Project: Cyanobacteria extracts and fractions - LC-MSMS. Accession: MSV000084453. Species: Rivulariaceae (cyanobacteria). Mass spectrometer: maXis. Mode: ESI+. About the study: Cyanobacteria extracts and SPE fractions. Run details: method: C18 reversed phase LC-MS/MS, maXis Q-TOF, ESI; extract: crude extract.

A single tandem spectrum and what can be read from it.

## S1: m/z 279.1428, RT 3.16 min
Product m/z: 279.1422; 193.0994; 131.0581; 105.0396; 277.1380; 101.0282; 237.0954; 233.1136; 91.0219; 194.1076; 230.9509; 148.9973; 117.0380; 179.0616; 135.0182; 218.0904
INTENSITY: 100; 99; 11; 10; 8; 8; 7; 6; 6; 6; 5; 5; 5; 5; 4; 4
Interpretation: Candidate ion formulas, none certain: C16H23O2S+ (44% of fragment height). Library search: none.
